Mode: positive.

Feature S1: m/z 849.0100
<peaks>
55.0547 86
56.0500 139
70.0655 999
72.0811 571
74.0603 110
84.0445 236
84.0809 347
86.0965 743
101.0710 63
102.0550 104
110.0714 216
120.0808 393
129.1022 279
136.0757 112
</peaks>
Low-mass fragments fit 136.0757 C8H10NO+, 129.1022 C6H13N2O+, 120.0808 C8H10N+, 110.0714 C5H8N3+, 102.0550 C4H8NO2+, 101.0710 C4H9N2O+, 86.0965 C5H12N+, 84.0809 C5H10N+, 84.0445 C4H6NO+, 74.0603 C3H8NO+, 72.0811 C4H10N+, 70.0655 C4H8N+, 56.0500 C3H6N+, 55.0547 C4H7+. RT = 297 s

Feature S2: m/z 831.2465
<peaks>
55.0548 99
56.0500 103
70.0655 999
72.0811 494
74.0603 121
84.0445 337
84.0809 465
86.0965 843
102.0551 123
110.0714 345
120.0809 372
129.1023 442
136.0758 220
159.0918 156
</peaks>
Low-mass fragments fit 159.0918 C10H11N2+, 136.0758 C8H10NO+, 129.1023 C6H13N2O+, 120.0809 C8H10N+, 110.0714 C5H8N3+, 102.0551 C4H8NO2+, 86.0965 C5H12N+, 84.0809 C5H10N+, 84.0445 C4H6NO+, 74.0603 C3H8NO+, 72.0811 C4H10N+, 70.0655 C4H8N+, 56.0500 C3H6N+, 55.0548 C4H7+. RT = 266 s

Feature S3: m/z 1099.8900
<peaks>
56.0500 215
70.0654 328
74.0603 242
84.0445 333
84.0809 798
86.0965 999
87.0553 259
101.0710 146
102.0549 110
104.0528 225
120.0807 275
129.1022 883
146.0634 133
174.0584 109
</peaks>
Low-mass fragments fit 129.1022 C6H13N2O+, 120.0807 C8H10N+, 102.0549 C4H8NO2+, 101.0710 C4H9N2O+, 87.0553 C3H7N2O+, 86.0965 C5H12N+, 84.0809 C5H10N+, 84.0445 C4H6NO+, 74.0603 C3H8NO+, 70.0654 C4H8N+, 56.0500 C3H6N+. RT = 245 s

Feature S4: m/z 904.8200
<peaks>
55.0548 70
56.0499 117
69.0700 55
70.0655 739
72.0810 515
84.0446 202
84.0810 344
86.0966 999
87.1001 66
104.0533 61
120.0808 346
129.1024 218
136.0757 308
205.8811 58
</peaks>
Low-mass fragments fit 136.0757 C8H10NO+, 129.1024 C6H13N2O+, 120.0808 C8H10N+, 86.0966 C5H12N+, 84.0810 C5H10N+, 84.0446 C4H6NO+, 72.0810 C4H10N+, 70.0655 C4H8N+, 69.0700 C5H9+, 56.0499 C3H6N+, 55.0548 C4H7+. RT = 336 s

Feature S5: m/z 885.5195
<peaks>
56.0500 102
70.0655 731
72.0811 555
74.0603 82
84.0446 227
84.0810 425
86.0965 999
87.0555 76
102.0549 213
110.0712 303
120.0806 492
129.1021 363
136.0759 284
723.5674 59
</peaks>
Low-mass fragments fit 136.0759 C8H10NO+, 129.1021 C6H13N2O+, 120.0806 C8H10N+, 110.0712 C5H8N3+, 102.0549 C4H8NO2+, 87.0555 C3H7N2O+, 86.0965 C5H12N+, 84.0810 C5H10N+, 84.0446 C4H6NO+, 74.0603 C3H8NO+, 72.0811 C4H10N+, 70.0655 C4H8N+, 56.0500 C3H6N+. RT = 314 s

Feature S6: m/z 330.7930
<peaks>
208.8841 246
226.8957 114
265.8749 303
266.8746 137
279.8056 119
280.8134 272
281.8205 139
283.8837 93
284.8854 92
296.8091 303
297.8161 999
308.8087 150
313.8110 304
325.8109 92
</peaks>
Likely inorganic or metal-containing ion. Confidence 0.80. RT = 733 s

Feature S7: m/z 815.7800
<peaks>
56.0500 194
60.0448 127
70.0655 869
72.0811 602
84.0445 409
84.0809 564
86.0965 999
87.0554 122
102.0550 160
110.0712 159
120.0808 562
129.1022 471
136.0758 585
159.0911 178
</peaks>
Low-mass fragments fit 159.0911 C10H11N2+, 136.0758 C8H10NO+, 129.1022 C6H13N2O+, 120.0808 C8H10N+, 110.0712 C5H8N3+, 102.0550 C4H8NO2+, 87.0554 C3H7N2O+, 86.0965 C5H12N+, 84.0809 C5H10N+, 84.0445 C4H6NO+, 72.0811 C4H10N+, 70.0655 C4H8N+, 60.0448 C2H6NO+, 56.0500 C3H6N+. RT = 283 s

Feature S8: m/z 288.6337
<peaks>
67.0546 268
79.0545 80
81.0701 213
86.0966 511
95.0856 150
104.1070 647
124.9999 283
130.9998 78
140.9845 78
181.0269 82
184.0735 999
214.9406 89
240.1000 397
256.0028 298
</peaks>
Low-mass fragments fit 86.0966 C5H12N+, 81.0701 C6H9+, 79.0545 C6H7+, 67.0546 C5H7+. RT = 364 s

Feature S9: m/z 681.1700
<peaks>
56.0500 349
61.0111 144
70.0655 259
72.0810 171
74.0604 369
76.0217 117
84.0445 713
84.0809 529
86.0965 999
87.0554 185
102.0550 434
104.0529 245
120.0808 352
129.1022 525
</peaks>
Low-mass fragments fit 129.1022 C6H13N2O+, 120.0808 C8H10N+, 102.0550 C4H8NO2+, 87.0554 C3H7N2O+, 86.0965 C5H12N+, 84.0809 C5H10N+, 84.0445 C4H6NO+, 74.0604 C3H8NO+, 72.0810 C4H10N+, 70.0655 C4H8N+, 56.0500 C3H6N+. RT = 259 s

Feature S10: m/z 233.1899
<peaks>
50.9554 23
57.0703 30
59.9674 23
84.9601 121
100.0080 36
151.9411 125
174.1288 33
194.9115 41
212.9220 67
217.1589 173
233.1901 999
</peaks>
The ion is C16H25O+. This scan alone may not settle the call. RT = 482 s

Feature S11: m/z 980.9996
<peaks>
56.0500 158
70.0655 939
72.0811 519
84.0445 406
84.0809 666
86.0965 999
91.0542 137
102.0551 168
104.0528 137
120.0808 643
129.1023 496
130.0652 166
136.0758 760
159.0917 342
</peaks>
Low-mass fragments fit 159.0917 C10H11N2+, 136.0758 C8H10NO+, 130.0652 C9H8N+, 129.1023 C6H13N2O+, 120.0808 C8H10N+, 102.0551 C4H8NO2+, 91.0542 C7H7+, 86.0965 C5H12N+, 84.0809 C5H10N+, 84.0445 C4H6NO+, 72.0811 C4H10N+, 70.0655 C4H8N+, 56.0500 C3H6N+. RT = 284 s

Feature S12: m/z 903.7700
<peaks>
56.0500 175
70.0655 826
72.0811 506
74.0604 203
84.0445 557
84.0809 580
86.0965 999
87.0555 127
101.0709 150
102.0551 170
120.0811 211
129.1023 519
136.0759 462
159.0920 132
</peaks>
Low-mass fragments fit 159.0920 C10H11N2+, 136.0759 C8H10NO+, 129.1023 C6H13N2O+, 120.0811 C8H10N+, 102.0551 C4H8NO2+, 101.0709 C4H9N2O+, 87.0555 C3H7N2O+, 86.0965 C5H12N+, 84.0809 C5H10N+, 84.0445 C4H6NO+, 74.0604 C3H8NO+, 72.0811 C4H10N+, 70.0655 C4H8N+, 56.0500 C3H6N+. RT = 246 s

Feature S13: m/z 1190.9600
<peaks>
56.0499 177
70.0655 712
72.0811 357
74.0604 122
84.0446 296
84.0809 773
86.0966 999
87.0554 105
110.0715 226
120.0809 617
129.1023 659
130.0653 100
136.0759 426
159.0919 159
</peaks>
Low-mass fragments fit 159.0919 C10H11N2+, 136.0759 C8H10NO+, 130.0653 C9H8N+, 129.1023 C6H13N2O+, 120.0809 C8H10N+, 110.0715 C5H8N3+, 87.0554 C3H7N2O+, 86.0966 C5H12N+, 84.0809 C5H10N+, 84.0446 C4H6NO+, 74.0604 C3H8NO+, 72.0811 C4H10N+, 70.0655 C4H8N+, 56.0499 C3H6N+. RT = 285 s

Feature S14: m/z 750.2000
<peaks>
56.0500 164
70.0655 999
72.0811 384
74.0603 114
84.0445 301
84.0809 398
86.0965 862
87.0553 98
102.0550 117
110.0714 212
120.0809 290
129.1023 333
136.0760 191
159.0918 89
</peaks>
Low-mass fragments fit 159.0918 C10H11N2+, 136.0760 C8H10NO+, 129.1023 C6H13N2O+, 120.0809 C8H10N+, 110.0714 C5H8N3+, 102.0550 C4H8NO2+, 87.0553 C3H7N2O+, 86.0965 C5H12N+, 84.0809 C5H10N+, 84.0445 C4H6NO+, 74.0603 C3H8NO+, 72.0811 C4H10N+, 70.0655 C4H8N+, 56.0500 C3H6N+. RT = 276 s

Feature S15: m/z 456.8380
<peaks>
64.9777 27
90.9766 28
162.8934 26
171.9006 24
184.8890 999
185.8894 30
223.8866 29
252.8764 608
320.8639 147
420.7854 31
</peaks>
Likely inorganic or metal-containing ion. Confidence 0.80. RT = 708 s

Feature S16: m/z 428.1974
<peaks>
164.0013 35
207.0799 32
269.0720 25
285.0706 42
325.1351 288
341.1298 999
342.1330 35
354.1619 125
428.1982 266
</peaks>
Candidate ion formulas, none certain: C23H27FN3O4+ (score 0.44, explains 93%). RT = 251 s

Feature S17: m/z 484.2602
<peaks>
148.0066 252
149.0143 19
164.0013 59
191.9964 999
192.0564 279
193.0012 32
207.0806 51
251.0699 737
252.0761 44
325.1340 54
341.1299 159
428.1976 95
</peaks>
Candidate ion formulas, none certain: C25H39N3NaO3S+ (score 0.08, explains 100%). RT = 251 s

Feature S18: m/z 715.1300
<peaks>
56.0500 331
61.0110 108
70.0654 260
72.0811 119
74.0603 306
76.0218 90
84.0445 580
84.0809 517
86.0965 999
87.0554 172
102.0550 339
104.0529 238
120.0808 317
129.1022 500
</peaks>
Low-mass fragments fit 129.1022 C6H13N2O+, 120.0808 C8H10N+, 102.0550 C4H8NO2+, 87.0554 C3H7N2O+, 86.0965 C5H12N+, 84.0809 C5H10N+, 84.0445 C4H6NO+, 74.0603 C3H8NO+, 72.0811 C4H10N+, 70.0654 C4H8N+, 56.0500 C3H6N+. RT = 252 s

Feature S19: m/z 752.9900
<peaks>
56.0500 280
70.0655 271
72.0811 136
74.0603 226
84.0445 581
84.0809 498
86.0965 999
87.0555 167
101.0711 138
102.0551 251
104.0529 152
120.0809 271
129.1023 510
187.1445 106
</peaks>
Low-mass fragments fit 129.1023 C6H13N2O+, 120.0809 C8H10N+, 102.0551 C4H8NO2+, 101.0711 C4H9N2O+, 87.0555 C3H7N2O+, 86.0965 C5H12N+, 84.0809 C5H10N+, 84.0445 C4H6NO+, 74.0603 C3H8NO+, 72.0811 C4H10N+, 70.0655 C4H8N+, 56.0500 C3H6N+. RT = 719 s

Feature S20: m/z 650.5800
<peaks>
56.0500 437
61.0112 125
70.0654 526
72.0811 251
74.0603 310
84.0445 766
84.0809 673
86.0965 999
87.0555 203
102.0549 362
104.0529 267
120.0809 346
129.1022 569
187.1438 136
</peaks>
Low-mass fragments fit 129.1022 C6H13N2O+, 120.0809 C8H10N+, 102.0549 C4H8NO2+, 87.0555 C3H7N2O+, 86.0965 C5H12N+, 84.0809 C5H10N+, 84.0445 C4H6NO+, 74.0603 C3H8NO+, 72.0811 C4H10N+, 70.0654 C4H8N+, 56.0500 C3H6N+. RT = 249 s

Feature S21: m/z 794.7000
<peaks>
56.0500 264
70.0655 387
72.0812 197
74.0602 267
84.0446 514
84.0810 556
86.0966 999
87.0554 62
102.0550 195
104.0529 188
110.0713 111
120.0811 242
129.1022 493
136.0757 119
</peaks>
Low-mass fragments fit 136.0757 C8H10NO+, 129.1022 C6H13N2O+, 120.0811 C8H10N+, 110.0713 C5H8N3+, 102.0550 C4H8NO2+, 87.0554 C3H7N2O+, 86.0966 C5H12N+, 84.0810 C5H10N+, 84.0446 C4H6NO+, 74.0602 C3H8NO+, 72.0812 C4H10N+, 70.0655 C4H8N+, 56.0500 C3H6N+. RT = 367 s

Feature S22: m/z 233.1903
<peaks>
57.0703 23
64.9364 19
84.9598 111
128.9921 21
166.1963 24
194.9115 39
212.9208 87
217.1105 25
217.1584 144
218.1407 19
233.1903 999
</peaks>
Ion formula probably C16H25O+. This spectrum alone may not be enough to confirm it. RT = 382 s

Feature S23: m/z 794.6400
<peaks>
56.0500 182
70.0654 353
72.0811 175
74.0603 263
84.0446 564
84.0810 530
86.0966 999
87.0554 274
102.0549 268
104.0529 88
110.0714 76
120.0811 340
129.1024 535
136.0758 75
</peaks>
Low-mass fragments fit 136.0758 C8H10NO+, 129.1024 C6H13N2O+, 120.0811 C8H10N+, 110.0714 C5H8N3+, 102.0549 C4H8NO2+, 87.0554 C3H7N2O+, 86.0966 C5H12N+, 84.0810 C5H10N+, 84.0446 C4H6NO+, 74.0603 C3H8NO+, 72.0811 C4H10N+, 70.0654 C4H8N+, 56.0500 C3H6N+. RT = 391 s

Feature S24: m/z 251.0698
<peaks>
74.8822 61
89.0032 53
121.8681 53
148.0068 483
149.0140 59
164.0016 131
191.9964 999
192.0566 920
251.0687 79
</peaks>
Probably not a sample metabolite as such: calcium adduct ion, CaC10H15N2O3+. Confidence 0.76. RT = 251 s

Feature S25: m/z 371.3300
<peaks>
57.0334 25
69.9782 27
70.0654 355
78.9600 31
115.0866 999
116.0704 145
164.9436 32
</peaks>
Low-mass fragments fit 116.0704 C5H10NO2+, 115.0866 C5H11N2O+, 70.0654 C4H8N+. RT = 348 s

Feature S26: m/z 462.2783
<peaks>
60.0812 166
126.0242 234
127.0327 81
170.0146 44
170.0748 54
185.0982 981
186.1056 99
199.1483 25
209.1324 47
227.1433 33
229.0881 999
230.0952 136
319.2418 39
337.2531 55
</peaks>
Low-mass fragments fit 60.0812 C3H10N+. Candidate ion formulas, none certain: C25H40N3O3S+ (score 0.45, explains 98%). RT = 251 s

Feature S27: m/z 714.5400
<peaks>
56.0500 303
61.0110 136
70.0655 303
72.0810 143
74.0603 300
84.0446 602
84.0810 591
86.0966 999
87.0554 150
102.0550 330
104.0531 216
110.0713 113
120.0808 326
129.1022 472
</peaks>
Low-mass fragments fit 129.1022 C6H13N2O+, 120.0808 C8H10N+, 110.0713 C5H8N3+, 102.0550 C4H8NO2+, 87.0554 C3H7N2O+, 86.0966 C5H12N+, 84.0810 C5H10N+, 84.0446 C4H6NO+, 74.0603 C3H8NO+, 72.0810 C4H10N+, 70.0655 C4H8N+, 56.0500 C3H6N+. RT = 721 s

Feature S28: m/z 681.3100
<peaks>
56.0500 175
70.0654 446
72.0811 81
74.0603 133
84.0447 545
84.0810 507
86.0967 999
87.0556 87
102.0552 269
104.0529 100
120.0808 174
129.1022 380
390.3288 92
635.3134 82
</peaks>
Low-mass fragments fit 129.1022 C6H13N2O+, 120.0808 C8H10N+, 102.0552 C4H8NO2+, 87.0556 C3H7N2O+, 86.0967 C5H12N+, 84.0810 C5H10N+, 84.0447 C4H6NO+, 74.0603 C3H8NO+, 72.0811 C4H10N+, 70.0654 C4H8N+, 56.0500 C3H6N+. RT = 717 s

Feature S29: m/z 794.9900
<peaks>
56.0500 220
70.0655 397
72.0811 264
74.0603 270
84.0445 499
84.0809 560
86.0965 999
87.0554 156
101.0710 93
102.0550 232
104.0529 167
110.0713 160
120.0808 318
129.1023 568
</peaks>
Low-mass fragments fit 129.1023 C6H13N2O+, 120.0808 C8H10N+, 110.0713 C5H8N3+, 102.0550 C4H8NO2+, 101.0710 C4H9N2O+, 87.0554 C3H7N2O+, 86.0965 C5H12N+, 84.0809 C5H10N+, 84.0445 C4H6NO+, 74.0603 C3H8NO+, 72.0811 C4H10N+, 70.0655 C4H8N+, 56.0500 C3H6N+. RT = 264 s

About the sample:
Organism or sample type: Mus musculus
Instrument: Q Exactive
Study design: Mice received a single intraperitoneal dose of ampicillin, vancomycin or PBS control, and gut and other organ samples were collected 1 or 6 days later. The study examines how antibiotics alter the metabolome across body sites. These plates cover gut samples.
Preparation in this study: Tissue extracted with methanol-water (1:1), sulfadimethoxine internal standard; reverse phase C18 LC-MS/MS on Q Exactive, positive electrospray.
Extract: methanol-water (1:1)
Method: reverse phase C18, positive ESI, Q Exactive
Material: liver
Study: ABX 3D Mouse Plates 1-16
Repository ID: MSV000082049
